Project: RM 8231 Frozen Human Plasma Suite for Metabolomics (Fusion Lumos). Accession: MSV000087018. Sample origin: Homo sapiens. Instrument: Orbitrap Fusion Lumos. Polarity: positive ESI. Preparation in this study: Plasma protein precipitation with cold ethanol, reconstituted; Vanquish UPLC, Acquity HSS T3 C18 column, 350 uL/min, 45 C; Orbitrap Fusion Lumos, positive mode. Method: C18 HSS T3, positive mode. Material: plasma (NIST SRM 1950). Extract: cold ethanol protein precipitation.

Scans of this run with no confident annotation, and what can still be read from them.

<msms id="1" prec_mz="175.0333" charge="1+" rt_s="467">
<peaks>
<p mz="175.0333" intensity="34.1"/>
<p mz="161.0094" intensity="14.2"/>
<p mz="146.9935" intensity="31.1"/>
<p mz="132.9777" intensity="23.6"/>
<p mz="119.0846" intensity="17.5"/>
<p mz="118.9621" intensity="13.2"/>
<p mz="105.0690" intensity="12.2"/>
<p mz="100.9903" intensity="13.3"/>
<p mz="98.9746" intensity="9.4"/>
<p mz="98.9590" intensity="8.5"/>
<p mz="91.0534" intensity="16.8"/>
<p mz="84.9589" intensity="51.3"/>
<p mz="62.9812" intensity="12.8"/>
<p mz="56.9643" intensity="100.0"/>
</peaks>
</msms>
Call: No confident match or formula.

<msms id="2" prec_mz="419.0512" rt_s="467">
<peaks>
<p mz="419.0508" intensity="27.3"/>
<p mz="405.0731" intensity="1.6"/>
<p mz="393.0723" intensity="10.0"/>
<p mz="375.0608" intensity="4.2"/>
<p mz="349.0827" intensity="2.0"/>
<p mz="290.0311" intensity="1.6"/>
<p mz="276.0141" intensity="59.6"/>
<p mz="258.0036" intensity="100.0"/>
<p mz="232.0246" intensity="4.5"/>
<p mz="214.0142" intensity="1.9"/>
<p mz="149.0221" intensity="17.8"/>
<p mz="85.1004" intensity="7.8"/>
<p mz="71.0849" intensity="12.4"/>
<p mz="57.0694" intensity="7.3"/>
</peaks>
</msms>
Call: By mass alone: 85.1004 C6H13+, 71.0849 C5H11+, 57.0694 C4H9+.

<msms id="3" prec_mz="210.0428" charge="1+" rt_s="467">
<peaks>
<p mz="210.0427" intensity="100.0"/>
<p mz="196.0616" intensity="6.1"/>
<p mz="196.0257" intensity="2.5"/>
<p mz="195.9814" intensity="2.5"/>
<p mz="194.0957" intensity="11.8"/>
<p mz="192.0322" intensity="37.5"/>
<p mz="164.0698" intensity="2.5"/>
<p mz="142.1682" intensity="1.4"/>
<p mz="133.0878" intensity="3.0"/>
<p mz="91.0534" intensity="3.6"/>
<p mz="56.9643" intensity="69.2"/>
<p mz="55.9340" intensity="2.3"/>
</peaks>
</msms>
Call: Reads as calcium adduct ion (CaC8H12NO3+). (p = 0.55)

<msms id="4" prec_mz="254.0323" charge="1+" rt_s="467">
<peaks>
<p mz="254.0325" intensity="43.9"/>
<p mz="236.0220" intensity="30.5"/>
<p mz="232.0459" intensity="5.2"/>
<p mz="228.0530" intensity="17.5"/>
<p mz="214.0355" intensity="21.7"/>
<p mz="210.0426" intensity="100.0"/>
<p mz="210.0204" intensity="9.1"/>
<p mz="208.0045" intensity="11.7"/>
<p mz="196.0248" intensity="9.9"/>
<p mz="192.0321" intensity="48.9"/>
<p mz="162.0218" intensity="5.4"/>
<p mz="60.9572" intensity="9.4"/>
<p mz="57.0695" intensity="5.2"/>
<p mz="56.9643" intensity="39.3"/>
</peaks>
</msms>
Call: Reads as calcium adduct ion (CaC10H11N2O2Na+). (p = 0.61)

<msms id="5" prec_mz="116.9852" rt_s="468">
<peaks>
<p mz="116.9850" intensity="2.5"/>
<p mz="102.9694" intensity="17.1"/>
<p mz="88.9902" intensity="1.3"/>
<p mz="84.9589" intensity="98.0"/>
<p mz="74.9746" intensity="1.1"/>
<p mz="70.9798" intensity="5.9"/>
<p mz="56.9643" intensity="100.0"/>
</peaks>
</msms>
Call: Reads as inorganic or metal-containing ion. (p = 0.80)

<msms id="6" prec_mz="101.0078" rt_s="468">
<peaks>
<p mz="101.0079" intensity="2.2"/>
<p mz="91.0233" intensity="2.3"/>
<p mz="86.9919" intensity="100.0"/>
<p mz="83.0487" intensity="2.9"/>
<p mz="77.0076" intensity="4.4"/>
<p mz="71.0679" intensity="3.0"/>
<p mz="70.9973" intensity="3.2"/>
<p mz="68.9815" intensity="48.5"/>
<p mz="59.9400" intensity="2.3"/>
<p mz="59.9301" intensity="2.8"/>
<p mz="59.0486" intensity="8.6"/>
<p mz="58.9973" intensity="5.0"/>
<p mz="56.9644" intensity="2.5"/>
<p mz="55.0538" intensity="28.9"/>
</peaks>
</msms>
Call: Reads as magnesium adduct ion (MgC2H5O3+). (p = 0.97)

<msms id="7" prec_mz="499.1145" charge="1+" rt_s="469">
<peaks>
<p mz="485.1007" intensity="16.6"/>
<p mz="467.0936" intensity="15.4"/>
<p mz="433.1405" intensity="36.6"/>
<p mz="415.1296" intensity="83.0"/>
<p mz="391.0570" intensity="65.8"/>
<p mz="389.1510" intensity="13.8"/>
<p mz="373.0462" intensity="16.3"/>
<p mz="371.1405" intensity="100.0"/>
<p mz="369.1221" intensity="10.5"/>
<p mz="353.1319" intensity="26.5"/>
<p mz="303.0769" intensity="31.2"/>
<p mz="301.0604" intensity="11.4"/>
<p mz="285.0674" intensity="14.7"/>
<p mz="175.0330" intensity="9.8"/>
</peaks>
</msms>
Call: Reads as iron adduct ion (FeC17H33NO10S+). (p = 0.54)

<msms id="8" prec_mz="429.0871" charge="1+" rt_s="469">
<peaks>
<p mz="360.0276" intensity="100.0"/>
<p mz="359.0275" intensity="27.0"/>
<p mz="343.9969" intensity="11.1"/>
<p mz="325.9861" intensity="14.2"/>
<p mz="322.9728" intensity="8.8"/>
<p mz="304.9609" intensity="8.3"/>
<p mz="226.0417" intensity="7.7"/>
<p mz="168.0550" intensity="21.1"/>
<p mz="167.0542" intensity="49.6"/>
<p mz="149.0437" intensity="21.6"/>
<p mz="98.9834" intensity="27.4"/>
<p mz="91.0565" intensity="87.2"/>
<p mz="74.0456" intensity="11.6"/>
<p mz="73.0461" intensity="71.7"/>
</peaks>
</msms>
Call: Reads as siloxane background ion. A better scan would help confirm this. (p = 0.93)
